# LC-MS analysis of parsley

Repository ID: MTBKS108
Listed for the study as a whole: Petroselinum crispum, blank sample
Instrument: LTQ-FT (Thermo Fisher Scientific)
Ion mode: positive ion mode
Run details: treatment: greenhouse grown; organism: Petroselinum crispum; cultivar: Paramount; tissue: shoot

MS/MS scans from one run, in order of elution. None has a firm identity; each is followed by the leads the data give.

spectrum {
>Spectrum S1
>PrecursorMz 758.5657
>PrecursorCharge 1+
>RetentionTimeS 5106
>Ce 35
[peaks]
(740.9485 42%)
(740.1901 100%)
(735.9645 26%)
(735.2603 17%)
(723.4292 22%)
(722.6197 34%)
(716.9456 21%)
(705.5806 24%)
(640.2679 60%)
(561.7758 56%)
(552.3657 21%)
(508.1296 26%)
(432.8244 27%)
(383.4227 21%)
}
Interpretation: Tentative composition C42H81NO8P+. This scan alone may not settle the call. Some main peaks are unassigned, so the spectrum may be mixed.

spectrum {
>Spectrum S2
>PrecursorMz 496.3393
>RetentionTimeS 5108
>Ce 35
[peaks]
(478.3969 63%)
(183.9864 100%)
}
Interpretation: Composition C24H51NO7P+; not identified further. This scan alone may not settle the call.

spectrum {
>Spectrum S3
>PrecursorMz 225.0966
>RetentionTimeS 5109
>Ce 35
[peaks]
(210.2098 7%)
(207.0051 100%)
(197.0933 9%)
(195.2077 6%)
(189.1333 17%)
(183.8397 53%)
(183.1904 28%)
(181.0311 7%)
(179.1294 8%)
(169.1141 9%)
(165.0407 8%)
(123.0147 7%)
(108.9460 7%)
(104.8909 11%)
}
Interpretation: Tentative composition C8H17O7+. This ion alone may not settle the call. Some main peaks are unassigned, so the spectrum may be mixed.

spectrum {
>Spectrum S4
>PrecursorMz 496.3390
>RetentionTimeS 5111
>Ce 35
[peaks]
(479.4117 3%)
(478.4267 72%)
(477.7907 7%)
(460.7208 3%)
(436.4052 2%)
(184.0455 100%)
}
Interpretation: Composition C24H51NO7P+; not identified further. This scan alone may not settle the call.

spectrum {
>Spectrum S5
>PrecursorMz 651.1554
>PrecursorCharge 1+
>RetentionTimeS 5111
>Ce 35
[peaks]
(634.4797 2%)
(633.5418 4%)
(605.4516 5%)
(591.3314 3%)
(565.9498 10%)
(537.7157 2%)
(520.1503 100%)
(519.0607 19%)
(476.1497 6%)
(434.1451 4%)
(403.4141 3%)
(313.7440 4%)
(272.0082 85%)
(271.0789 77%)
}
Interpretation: Composition C29H31O17+; not identified further. This scan alone may not settle the call.

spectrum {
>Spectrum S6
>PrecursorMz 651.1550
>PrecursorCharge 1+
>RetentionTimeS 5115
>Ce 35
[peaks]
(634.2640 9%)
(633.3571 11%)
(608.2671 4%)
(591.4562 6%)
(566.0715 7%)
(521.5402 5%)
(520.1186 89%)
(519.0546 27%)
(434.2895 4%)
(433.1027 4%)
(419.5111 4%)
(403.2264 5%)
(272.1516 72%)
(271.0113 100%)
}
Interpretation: Composition C29H31O17+; not identified further. This scan alone may not settle the call. Some main peaks are unassigned, so the spectrum may be mixed.

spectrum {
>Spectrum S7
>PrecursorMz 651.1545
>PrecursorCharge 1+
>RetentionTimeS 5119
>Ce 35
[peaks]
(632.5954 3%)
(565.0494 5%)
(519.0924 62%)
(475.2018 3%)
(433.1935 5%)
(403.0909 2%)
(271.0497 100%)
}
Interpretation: Composition C29H31O17+; not identified further. This scan alone may not settle the call. Some main peaks are unassigned, so the spectrum may be mixed.

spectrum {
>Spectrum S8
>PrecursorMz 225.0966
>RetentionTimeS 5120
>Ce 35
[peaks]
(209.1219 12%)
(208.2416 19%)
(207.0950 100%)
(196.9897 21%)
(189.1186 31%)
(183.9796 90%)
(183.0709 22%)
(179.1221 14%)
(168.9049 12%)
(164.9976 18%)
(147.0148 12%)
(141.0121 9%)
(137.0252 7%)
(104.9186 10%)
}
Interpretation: Tentative composition C8H17O7+. This ion alone may not settle the call. Some main peaks are unassigned, so the spectrum may be mixed.

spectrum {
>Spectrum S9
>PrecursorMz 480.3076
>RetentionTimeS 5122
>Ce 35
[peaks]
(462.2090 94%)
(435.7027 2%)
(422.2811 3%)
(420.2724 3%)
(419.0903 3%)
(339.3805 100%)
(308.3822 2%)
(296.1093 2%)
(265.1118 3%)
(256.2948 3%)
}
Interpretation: Tentative composition C23H47NO7P+. This scan alone may not settle the call. Some main peaks are unassigned, so the spectrum may be mixed. The spectrum may be mixed.

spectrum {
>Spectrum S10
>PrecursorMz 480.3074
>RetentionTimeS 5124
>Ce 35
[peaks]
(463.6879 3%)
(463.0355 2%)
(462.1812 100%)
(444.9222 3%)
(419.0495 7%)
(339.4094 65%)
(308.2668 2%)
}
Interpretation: Tentative composition C23H47NO7P+. This scan alone may not settle the call. Some main peaks are unassigned, so the spectrum may be mixed. The spectrum may be mixed.

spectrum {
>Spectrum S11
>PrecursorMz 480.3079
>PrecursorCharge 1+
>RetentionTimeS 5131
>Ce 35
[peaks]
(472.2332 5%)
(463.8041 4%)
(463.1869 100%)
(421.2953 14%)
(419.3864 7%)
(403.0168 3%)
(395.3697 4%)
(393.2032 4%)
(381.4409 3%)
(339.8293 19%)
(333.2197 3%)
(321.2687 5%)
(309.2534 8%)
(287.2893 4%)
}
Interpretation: Tentative composition C23H47NO7P+. Some main peaks are unassigned, so the spectrum may be mixed.

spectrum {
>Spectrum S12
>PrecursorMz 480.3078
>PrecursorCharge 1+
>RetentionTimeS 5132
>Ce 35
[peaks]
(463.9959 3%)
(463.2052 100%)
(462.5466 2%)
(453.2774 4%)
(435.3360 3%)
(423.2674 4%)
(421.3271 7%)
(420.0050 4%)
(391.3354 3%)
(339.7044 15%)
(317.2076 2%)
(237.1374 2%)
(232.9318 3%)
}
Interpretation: Tentative composition C23H47NO7P+. This scan alone may not settle the call. Some main peaks are unassigned, so the spectrum may be mixed.

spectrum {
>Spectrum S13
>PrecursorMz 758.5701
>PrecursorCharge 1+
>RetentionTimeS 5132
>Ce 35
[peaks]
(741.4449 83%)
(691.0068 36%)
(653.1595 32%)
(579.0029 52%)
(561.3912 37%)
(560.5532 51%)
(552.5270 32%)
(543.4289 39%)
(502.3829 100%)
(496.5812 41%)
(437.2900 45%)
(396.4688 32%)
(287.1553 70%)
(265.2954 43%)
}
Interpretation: Tentative composition C42H81NO8P+.

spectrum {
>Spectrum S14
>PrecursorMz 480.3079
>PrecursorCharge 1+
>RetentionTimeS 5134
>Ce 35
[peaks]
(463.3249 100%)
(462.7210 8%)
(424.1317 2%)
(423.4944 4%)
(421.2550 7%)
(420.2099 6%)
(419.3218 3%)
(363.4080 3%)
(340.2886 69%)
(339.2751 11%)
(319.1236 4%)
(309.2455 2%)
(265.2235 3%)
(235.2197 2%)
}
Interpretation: Tentative composition C23H47NO7P+. This scan alone may not settle the call. Some main peaks are unassigned, so the spectrum may be mixed.

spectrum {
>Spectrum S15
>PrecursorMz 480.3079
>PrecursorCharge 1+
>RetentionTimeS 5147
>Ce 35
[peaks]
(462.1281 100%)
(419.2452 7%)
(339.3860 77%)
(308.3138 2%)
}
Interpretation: Tentative composition C23H47NO7P+. Some main peaks are unassigned, so the spectrum may be mixed.

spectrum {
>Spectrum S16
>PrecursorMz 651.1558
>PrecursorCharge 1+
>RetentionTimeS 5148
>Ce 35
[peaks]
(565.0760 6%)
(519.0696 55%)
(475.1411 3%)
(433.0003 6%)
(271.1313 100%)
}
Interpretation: Composition C29H31O17+; not identified further. This scan alone may not settle the call.

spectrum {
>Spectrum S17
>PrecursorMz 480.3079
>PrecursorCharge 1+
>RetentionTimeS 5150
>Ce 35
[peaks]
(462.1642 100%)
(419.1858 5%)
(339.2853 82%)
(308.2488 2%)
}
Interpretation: Composition C23H47NO7P+; not identified further. This scan alone may not settle the call. Some main peaks are unassigned, so the spectrum may be mixed.

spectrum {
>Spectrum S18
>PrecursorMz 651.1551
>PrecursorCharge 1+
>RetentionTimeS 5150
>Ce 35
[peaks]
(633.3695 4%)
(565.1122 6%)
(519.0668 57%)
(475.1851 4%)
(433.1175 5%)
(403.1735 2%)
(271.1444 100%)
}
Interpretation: Composition C29H31O17+; not identified further. This scan alone may not settle the call. Some main peaks are unassigned, so the spectrum may be mixed.

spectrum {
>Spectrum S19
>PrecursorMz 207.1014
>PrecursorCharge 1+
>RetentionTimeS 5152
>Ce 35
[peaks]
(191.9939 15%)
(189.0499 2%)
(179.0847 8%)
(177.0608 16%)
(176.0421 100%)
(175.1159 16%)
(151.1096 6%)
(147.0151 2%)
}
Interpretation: Composition C12H15O3+; not identified further. This scan alone may not settle the call. Some main peaks are unassigned, so the spectrum may be mixed.

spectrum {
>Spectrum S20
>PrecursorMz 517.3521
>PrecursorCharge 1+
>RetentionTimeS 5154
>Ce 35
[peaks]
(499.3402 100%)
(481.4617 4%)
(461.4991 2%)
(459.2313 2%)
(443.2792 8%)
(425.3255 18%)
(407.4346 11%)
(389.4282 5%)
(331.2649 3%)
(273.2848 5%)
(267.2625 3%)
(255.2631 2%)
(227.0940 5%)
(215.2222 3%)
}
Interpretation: Tentative composition C31H49O6+. (p = 0.57).
Annotated peaks: m/z 425.3255 C25H45O5+ (C6H4O lost); m/z 443.2792 C27H39O5+ (C4H10O lost); m/z 499.3402 C31H47O5+ (H2O lost)

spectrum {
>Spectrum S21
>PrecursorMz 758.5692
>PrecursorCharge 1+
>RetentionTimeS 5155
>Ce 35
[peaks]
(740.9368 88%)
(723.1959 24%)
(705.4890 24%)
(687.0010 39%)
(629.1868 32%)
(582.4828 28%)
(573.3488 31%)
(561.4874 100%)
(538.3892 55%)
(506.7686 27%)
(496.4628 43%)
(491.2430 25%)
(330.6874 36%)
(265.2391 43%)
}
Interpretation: A weak lead: PC 34:2, C42H80NO8P, [M+H]+. Some main peaks are unassigned, so the spectrum may be mixed.

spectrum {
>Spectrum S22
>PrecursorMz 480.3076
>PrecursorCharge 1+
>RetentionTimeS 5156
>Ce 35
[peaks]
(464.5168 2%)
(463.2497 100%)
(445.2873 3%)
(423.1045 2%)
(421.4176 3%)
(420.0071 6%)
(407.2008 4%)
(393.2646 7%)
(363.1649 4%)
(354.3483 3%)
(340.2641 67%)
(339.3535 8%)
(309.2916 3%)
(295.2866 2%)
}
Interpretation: Composition C23H47NO7P+; not identified further. This scan alone may not settle the call. Some main peaks are unassigned, so the spectrum may be mixed.

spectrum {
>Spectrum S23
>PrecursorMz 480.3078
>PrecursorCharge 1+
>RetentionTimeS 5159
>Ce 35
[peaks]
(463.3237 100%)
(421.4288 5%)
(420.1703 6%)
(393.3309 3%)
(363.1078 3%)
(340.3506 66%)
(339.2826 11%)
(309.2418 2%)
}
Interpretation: Composition C23H47NO7P+; not identified further. This scan alone may not settle the call. Some main peaks are unassigned, so the spectrum may be mixed.

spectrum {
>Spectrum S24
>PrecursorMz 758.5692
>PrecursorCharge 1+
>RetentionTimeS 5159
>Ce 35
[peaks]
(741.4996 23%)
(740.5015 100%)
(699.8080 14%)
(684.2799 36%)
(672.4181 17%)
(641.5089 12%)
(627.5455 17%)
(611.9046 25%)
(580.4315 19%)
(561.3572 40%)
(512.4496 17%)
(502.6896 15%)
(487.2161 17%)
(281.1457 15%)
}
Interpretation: Tentative composition C42H81NO8P+. Some main peaks are unassigned, so the spectrum may be mixed.

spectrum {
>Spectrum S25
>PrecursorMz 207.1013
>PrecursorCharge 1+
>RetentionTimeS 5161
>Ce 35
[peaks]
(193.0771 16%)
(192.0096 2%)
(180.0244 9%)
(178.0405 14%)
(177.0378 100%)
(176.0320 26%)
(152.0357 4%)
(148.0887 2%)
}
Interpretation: Composition C12H15O3+; not identified further. This scan alone may not settle the call. Some main peaks are unassigned, so the spectrum may be mixed.

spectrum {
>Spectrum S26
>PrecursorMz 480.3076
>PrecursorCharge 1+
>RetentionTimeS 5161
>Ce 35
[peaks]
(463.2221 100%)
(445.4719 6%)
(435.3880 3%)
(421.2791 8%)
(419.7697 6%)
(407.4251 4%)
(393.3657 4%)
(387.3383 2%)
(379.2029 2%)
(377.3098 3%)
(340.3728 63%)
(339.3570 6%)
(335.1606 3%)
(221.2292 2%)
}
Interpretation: Tentative composition C23H47NO7P+. This scan alone may not settle the call. Some main peaks are unassigned, so the spectrum may be mixed.

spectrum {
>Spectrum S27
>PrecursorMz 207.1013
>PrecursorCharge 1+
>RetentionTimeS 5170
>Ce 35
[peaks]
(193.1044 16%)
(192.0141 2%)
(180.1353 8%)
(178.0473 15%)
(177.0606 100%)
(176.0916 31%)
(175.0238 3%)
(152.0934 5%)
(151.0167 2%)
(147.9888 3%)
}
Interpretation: Composition C12H15O3+; not identified further. This scan alone may not settle the call. Some main peaks are unassigned, so the spectrum may be mixed.

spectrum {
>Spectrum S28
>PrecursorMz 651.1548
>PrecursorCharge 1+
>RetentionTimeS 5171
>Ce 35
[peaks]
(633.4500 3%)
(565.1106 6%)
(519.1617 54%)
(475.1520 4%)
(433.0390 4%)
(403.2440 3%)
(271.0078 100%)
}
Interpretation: Composition C29H31O17+; not identified further. This scan alone may not settle the call. (p = 0.98).
Annotated peaks: m/z 271.0078 C10H7O9+; m/z 433.0390 C19H13O12+

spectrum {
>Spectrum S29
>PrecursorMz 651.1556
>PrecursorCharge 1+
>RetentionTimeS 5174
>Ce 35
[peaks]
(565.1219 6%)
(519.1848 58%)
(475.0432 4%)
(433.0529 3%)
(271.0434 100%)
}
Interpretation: Composition C29H31O17+; not identified further. This scan alone may not settle the call.
